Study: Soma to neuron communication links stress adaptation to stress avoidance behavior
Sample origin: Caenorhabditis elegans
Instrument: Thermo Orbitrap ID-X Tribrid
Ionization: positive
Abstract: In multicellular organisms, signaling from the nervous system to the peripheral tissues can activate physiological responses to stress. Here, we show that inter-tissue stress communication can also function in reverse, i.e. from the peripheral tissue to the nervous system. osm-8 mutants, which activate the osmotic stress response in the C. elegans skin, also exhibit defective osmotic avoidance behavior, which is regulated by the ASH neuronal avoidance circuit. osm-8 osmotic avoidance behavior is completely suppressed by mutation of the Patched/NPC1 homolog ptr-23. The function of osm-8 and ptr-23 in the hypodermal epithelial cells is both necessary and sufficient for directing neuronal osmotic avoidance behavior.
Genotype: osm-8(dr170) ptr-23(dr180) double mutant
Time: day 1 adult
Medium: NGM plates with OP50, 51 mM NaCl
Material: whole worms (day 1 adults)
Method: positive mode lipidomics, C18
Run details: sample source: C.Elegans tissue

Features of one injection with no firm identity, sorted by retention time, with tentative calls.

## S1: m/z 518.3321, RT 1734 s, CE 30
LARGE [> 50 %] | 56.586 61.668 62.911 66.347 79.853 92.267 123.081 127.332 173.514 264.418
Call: Best ion formula, uncertain: C26H48NO9+. Much of the strong signal is not assigned to this ion. The spectrum may be mixed.

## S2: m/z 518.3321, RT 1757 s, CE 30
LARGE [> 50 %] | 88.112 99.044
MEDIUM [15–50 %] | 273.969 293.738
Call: Best ion formula, uncertain: C26H48NO9+. Confidence 0.60. The spectrum may be mixed.

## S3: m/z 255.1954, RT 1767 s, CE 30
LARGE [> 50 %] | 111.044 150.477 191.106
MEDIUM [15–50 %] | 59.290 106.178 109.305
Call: The ion is C15H27O3+. This scan alone may not settle the call. Much of the strong signal is not assigned to this ion. The spectrum may be mixed.

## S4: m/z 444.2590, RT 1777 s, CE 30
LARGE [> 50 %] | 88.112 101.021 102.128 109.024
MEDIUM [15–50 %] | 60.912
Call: Best ion formula, uncertain: C22H38NO8+. Confidence 0.51. The spectrum may be mixed.

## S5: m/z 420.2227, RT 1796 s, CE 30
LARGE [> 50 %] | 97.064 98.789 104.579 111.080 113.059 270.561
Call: Fragment formulas: 113.059 C6H9O2+, 111.080 C7H11O+, 97.064 C6H9O+. Best ion formula, uncertain: C19H34NO9+. Confidence 0.51. The spectrum may be mixed.

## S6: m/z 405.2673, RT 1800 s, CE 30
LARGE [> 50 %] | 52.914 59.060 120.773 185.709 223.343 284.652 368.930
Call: Best ion formula, uncertain: C20H38NO7+. What was isolated is the M+1 isotope of that ion. The spectrum may be mixed.
